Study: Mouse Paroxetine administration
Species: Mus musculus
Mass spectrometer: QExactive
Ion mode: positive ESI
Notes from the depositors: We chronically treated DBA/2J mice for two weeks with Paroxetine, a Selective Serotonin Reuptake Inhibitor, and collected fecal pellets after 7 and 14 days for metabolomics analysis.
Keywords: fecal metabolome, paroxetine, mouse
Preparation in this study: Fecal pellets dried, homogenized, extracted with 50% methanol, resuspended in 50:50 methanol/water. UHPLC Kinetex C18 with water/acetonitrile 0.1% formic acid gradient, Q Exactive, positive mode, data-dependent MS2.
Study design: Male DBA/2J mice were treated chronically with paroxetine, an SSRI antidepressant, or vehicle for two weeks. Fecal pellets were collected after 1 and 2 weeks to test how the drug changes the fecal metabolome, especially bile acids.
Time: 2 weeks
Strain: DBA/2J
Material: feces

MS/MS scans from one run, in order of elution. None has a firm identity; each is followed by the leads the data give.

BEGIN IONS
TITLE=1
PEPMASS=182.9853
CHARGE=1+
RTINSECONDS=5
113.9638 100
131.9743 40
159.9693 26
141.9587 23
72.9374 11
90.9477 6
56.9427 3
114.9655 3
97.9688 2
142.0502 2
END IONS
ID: Reads as inorganic or metal-containing ion. Confidence 0.80.

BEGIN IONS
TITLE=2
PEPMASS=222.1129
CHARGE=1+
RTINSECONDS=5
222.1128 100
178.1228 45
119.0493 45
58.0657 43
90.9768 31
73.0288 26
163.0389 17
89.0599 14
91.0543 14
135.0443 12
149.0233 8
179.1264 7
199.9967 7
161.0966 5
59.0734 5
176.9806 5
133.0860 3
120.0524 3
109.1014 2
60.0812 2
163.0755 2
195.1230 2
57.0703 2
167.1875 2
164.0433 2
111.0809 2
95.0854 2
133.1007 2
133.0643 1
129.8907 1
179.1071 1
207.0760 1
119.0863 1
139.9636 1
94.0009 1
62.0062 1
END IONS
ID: Losses from the precursor: CO2 to 178.1228, C3H9N to 163.0389. Assigned ions: 178.1228 C11H16NO+, 163.0389 C9H7O3+, 119.0493 C8H7O+, 91.0543 C7H7+, 73.0288 C3H5O2+, 58.0657 C3H8N+. Best ion formula, uncertain: C12H16NO3+. Confidence 0.61.

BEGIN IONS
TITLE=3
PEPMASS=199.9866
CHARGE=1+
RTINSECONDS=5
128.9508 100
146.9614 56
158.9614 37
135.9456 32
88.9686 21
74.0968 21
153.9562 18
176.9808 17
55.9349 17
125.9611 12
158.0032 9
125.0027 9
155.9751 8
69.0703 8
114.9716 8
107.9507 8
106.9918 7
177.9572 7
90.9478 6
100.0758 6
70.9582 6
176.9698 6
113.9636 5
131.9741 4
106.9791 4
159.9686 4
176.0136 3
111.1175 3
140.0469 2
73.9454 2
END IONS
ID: Reads as inorganic or metal-containing ion. Confidence 0.80.

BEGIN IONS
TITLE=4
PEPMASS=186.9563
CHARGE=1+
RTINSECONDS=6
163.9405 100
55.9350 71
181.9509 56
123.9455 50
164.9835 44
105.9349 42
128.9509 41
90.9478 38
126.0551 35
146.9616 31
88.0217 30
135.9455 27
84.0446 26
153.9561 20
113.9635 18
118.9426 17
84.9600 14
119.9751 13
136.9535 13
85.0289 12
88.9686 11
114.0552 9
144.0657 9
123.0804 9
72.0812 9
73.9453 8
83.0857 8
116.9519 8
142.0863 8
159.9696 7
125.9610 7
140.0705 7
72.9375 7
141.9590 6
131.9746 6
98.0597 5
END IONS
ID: Reads as inorganic or metal-containing ion. Confidence 0.80.

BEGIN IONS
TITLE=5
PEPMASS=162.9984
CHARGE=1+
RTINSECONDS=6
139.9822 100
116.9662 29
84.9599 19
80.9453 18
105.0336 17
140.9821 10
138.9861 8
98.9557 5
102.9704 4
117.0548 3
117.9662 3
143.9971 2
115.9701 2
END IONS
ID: Reads as inorganic or metal-containing ion. Confidence 0.80.

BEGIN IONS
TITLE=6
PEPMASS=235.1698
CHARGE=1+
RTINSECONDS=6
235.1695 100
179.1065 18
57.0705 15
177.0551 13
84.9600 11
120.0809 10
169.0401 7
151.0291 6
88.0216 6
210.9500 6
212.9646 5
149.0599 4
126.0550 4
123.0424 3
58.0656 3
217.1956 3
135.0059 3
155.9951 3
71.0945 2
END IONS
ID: Losses from the precursor: C4H8 to 179.1065. Small ions: 58.0656 C3H8N+, 57.0705 C4H9+.

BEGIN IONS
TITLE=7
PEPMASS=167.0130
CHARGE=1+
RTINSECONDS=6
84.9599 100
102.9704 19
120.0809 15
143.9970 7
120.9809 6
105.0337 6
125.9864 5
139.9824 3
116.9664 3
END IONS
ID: Likely calcium adduct ion: CaC5H7N2O2+. Confidence 0.86.

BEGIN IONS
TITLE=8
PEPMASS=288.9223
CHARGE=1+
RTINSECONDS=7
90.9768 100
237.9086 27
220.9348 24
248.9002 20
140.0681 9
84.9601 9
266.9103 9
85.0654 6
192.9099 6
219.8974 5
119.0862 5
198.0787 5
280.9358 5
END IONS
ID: Reads as inorganic or metal-containing ion. Confidence 0.80.

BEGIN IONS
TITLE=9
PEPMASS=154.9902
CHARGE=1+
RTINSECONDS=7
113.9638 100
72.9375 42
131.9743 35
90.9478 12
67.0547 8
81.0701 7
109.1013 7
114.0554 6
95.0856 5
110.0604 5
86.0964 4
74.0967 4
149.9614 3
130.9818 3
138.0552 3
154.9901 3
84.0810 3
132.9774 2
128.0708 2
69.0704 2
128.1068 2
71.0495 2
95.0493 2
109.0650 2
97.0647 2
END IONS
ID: Reads as inorganic or metal-containing ion. Confidence 0.80.

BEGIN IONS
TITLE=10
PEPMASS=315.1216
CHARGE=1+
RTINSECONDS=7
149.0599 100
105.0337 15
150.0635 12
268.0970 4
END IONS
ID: [M+H]+ of C18H18O5; probably Diethylene glycol dibenzoate, O=C(OCCOCCOC(=O)c1ccccc1)c1ccccc1 or a near isomer. Confidence 0.89.
Possible structures for C18H18O5 [M+H]+ (probability): Diethylene glycol dibenzoate, O=C(OCCOCCOC(=O)c1ccccc1)c1ccccc1 (0.42); none of these (0.58)

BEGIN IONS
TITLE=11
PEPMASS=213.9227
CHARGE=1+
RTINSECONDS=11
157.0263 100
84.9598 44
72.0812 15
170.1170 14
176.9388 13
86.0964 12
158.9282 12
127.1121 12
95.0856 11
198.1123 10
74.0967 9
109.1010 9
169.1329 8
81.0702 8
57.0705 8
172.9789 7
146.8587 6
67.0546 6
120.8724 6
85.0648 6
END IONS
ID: Reads as inorganic or metal-containing ion. This scan alone may not settle the call. Confidence 0.78.

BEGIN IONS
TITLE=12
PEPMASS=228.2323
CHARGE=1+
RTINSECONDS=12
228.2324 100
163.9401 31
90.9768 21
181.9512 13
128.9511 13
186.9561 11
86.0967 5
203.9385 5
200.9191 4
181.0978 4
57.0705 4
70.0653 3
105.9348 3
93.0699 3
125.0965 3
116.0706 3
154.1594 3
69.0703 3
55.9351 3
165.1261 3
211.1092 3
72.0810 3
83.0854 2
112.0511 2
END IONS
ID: Reads as inorganic or metal-containing ion. Confidence 0.80.

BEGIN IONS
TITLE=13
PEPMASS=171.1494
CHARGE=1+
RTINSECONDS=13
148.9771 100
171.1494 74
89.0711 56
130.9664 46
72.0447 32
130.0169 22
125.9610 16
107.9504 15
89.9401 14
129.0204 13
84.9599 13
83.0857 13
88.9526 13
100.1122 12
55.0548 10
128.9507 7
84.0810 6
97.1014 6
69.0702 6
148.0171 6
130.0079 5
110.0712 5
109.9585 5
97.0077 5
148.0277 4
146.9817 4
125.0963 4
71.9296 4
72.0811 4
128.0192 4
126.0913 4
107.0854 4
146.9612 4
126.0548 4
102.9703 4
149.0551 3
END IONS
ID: Best ion formula, uncertain: C9H19N2O+. Some main peaks are unassigned, so the spectrum may be mixed.

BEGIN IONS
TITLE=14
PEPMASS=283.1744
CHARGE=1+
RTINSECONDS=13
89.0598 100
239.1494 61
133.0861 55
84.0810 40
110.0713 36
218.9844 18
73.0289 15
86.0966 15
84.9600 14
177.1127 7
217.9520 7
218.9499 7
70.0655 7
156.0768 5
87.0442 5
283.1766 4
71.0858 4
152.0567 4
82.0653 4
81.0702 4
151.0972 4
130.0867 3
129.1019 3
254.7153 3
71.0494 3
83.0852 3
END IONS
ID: Small ions: 89.0598 C4H9O2+, 86.0966 C5H12N+, 84.0810 C5H10N+, 73.0289 C3H5O2+, 70.0655 C4H8N+.

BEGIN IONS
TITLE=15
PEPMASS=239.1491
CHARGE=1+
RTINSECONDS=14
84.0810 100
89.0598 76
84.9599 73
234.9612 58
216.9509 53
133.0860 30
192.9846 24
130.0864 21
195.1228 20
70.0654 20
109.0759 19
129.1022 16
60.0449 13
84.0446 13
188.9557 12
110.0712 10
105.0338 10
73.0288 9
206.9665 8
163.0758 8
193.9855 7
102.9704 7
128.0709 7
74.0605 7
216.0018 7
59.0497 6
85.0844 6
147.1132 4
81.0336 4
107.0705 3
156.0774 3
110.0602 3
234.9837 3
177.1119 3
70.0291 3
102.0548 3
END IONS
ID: Small ions: 109.0759 C6H9N2+, 89.0598 C4H9O2+, 84.0810 C5H10N+, 70.0654 C4H8N+, 60.0449 C2H6NO+.
